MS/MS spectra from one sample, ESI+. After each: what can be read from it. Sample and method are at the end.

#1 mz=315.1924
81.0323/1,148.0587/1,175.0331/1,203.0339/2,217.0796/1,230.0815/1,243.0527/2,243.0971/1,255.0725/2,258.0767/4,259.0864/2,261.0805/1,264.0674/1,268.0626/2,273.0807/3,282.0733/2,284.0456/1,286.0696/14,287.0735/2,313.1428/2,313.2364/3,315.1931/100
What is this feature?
Ion formula C18H28NaO3+; adduct and structure open. Another ion of the same compound would help confirm this. RT 6.4 min.

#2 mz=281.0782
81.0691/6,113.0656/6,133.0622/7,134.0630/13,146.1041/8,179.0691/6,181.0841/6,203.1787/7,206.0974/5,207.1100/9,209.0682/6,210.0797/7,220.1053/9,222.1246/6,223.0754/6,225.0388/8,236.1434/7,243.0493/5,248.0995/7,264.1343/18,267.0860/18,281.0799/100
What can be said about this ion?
Tentative composition C15H14NaO4+. A better scan would help confirm this. RT 6.4 min.

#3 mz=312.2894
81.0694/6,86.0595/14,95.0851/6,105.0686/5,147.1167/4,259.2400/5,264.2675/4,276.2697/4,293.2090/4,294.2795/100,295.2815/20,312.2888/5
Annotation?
A weak lead: SPB 19:2;O2, C19H37NO2, [M+H]+. RT 6.5 min.
Peaks:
m/z 81.0694 C6H9+
m/z 86.0595 C4H8NO+
m/z 95.0851 C7H11+
m/z 147.1167 C11H15+
m/z 264.2675 C18H34N+ (CH4O2 lost)
m/z 276.2697 C19H34N+ (2 H2O lost)
m/z 294.2795 C19H36NO+ (H2O lost)
m/z 312.2888 C19H38NO2+ (precursor)

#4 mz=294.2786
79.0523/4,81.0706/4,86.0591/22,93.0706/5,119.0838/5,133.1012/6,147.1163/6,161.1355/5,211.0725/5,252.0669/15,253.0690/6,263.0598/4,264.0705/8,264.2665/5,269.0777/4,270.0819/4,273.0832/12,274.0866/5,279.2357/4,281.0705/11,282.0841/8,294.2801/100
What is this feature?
Tentative composition C19H36NO+. RT 6.5 min.

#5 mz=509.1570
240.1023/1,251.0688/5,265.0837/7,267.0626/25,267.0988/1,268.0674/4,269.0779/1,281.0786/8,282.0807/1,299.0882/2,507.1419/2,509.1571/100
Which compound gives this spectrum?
Tentative composition C29H26NaO7+. RT 6.5 min.
Peaks:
m/z 265.0837 C15H14NaO3+
m/z 267.0626 C14H12NaO4+
m/z 267.0988 C15H16NaO3+
m/z 269.0779 C14H14NaO4+
m/z 281.0786 C15H14NaO4+
m/z 299.0882 C15H16NaO5+
m/z 509.1571 C29H26NaO7+ (precursor)

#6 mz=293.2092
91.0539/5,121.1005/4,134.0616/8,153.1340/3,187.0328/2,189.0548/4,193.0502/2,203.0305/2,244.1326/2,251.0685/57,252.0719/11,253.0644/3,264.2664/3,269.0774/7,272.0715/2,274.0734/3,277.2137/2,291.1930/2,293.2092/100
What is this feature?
Tentative composition C18H29O3+. A better scan would help confirm this. RT 6.5 min.

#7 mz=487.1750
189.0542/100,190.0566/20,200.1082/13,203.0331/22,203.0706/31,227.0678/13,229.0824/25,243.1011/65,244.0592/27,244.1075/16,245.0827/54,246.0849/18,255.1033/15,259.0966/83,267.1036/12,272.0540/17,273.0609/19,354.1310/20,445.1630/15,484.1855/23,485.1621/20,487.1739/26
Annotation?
Tentative composition C29H27O7+. Another ion of the same compound would help confirm this. RT 6.5 min.

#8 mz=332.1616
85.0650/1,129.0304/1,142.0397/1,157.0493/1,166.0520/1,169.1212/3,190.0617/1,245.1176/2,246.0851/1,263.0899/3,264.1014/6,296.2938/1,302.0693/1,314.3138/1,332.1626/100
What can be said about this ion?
Likely formula C20H23NO2 ([M+Na]+, ion C20H23NNaO2+). Another ion of the same compound would help confirm this. RT 6.6 min.
Peaks:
m/z 85.0650 C5H9O+
m/z 129.0304 C7H6NaO+
m/z 157.0493 C8H8NNaO+•
m/z 169.1212 C10H17O2+
m/z 190.0617 C12H9NNa+
m/z 245.1176 C16H16NNa+•
m/z 263.0899 C15H14NNaO2+•
m/z 332.1626 C20H23NNaO2+ (precursor)

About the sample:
Sample origin: Citrus sinensis
Acquired on: maXis 4G
Preparation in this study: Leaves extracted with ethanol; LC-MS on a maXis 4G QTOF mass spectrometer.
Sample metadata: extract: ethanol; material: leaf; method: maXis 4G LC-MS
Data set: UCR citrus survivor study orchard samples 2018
